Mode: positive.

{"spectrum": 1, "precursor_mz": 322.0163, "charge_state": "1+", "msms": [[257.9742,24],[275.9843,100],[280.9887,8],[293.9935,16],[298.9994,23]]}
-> Likely inorganic or metal-containing ion. (p = 0.80). Retention time: 0.7 min.

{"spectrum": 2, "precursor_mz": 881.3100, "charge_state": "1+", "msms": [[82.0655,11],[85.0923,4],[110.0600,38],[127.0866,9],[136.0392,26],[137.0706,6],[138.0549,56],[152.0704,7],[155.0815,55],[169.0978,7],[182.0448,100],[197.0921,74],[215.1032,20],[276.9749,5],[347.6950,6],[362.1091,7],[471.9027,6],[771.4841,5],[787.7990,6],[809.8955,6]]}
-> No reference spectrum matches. No confident formula. Small ions: 155.0815 C7H11N2O2+, 152.0704 C8H10NO2+, 138.0549 C7H8NO2+, 127.0866 C6H11N2O+, 110.0600 C6H8NO+, 82.0655 C5H8N+. Retention time: 2.2 min.

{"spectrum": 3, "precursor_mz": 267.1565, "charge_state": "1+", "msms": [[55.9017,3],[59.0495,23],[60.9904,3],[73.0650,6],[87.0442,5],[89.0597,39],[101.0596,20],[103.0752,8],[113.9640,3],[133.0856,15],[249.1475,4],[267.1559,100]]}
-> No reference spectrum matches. Formula candidates: C13H24NaO4+ (79% of fragment height). Small ions: 133.0856 C6H13O3+, 103.0752 C5H11O2+, 101.0596 C5H9O2+, 89.0597 C4H9O2+, 87.0442 C4H7O2+, 73.0650 C4H9O+, 59.0495 C3H7O+. Retention time: 2.5 min.

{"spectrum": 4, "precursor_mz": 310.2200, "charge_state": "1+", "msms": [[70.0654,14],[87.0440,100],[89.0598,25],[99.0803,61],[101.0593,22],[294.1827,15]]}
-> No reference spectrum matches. No confident formula. Small ions: 99.0803 C6H11O+, 89.0598 C4H9O2+, 87.0440 C4H7O2+, 70.0654 C4H8N+. Retention time: 2.9 min.

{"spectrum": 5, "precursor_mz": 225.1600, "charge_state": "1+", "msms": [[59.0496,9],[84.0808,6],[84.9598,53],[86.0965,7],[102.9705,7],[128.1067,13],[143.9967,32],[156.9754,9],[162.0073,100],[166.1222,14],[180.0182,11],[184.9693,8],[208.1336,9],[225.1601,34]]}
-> Composition C12H21N2O2+; not identified further. A better scan would help confirm this. Some main peaks are unassigned, so the spectrum may be mixed. Retention time: 3.0 min.

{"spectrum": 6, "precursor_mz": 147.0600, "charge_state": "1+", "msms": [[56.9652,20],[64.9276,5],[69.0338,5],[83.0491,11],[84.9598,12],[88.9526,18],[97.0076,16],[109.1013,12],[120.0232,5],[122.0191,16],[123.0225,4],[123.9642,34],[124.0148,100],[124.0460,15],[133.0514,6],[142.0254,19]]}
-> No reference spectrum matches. No confident formula. Small ions: 83.0491 C5H7O+, 69.0338 C4H5O+. Retention time: 3.2 min.

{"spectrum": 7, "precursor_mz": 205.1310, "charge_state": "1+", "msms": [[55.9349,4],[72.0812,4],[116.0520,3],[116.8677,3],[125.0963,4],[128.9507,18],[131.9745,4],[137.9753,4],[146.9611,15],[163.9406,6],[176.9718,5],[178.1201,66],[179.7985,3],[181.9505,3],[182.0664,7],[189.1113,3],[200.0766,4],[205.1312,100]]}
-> Composition C10H18N2NaO+; not identified further. A better scan would help confirm this. (p = 0.93). Retention time: 3.2 min.
Peak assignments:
  m/z 205.1312 precursor
  m/z 178.1201 C9H17NNaO+ (loss of HCN)
  m/z 125.0963 C8H13O+ (loss of C2H5N2Na)
  m/z 72.0812 C4H10N+

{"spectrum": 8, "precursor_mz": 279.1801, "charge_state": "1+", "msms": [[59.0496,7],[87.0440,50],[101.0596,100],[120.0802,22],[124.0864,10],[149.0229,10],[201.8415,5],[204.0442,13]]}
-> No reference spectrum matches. Formula candidates: C13H27O6+ (63% of fragment height). Top candidate: [M+H]+ of C13H26O6. Assuming C13H27O6+: main product ions: 101.0596 C5H9O2+, 87.0440 C4H7O2+, 59.0496 C3H7O+. Retention time: 3.3 min.

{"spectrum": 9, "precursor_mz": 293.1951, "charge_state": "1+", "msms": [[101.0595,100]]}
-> Ion C14H29O6+, likely [M+H]+ of C14H28O6; structure open. (p = 0.70). Retention time: 3.7 min.
Peak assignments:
  m/z 101.0595 C5H9O2+

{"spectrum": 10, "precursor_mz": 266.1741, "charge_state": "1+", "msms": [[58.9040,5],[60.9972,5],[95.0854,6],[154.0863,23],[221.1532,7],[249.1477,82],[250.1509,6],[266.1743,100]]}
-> Ion C15H24NO3+, likely [M+H]+ of C15H23NO3; structure open. (p = 0.86). Retention time: 3.7 min.
Peak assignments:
  m/z 266.1743 precursor
  m/z 249.1477 C15H21O3+ (loss of NH3)
  m/z 221.1532 C14H21O2+ (loss of CH3NO)
  m/z 154.0863 C8H12NO2+
  m/z 95.0854 C7H11+

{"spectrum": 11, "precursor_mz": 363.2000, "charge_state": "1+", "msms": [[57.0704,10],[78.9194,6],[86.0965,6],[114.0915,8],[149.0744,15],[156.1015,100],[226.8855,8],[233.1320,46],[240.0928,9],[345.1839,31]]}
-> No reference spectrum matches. No confident formula. Small ions: 114.0915 C6H12NO+, 86.0965 C5H12N+, 57.0704 C4H9+. Retention time: 3.7 min.

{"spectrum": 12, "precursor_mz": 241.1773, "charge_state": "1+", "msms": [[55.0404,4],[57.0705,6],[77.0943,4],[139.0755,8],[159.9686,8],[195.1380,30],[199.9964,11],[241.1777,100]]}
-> Composition C12H26NaO3+; not identified further. This ion alone may not settle the call. Retention time: 3.8 min.

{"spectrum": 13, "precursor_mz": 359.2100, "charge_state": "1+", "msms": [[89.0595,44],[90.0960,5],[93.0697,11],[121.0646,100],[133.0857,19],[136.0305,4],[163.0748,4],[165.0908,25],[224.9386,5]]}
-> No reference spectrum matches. No confident formula. Small ions: 133.0857 C6H13O3+, 121.0646 C8H9O+, 93.0697 C7H9+, 89.0595 C4H9O2+. Retention time: 3.9 min.

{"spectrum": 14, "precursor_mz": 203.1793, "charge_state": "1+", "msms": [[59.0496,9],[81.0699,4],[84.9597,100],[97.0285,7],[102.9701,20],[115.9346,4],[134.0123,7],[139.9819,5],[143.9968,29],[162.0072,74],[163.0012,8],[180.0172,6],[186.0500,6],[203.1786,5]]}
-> Composition C15H23+; not identified further. May be an in-source fragment. Some main peaks are unassigned, so the spectrum may be mixed. Retention time: 4.1 min.

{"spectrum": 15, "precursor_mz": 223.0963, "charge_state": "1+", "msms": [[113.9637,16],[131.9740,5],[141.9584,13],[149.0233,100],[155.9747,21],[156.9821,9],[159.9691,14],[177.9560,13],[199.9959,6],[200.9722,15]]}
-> [M+H]+ of C12H14O4; probably Diethyl phthalate, CCOC(=O)c1ccccc1C(=O)OCC or a near isomer. Likely class: Benzene and substituted derivatives. (p = 0.87). Retention time: 4.5 min.
Peak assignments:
  m/z 149.0233 C8H5O3+ (loss of C4H10O)
Possible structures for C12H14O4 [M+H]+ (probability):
  0.46 Diethyl phthalate, CCOC(=O)c1ccccc1C(=O)OCC
  0.54 not listed

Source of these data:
Organism: Homo sapiens
Instrument: Q Exactive
Preparation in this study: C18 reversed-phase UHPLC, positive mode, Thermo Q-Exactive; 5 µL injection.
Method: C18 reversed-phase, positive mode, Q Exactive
Time: 10:00
Data set: SEED - - part 1 Jan 2018
Keywords: SEED, Human
Repository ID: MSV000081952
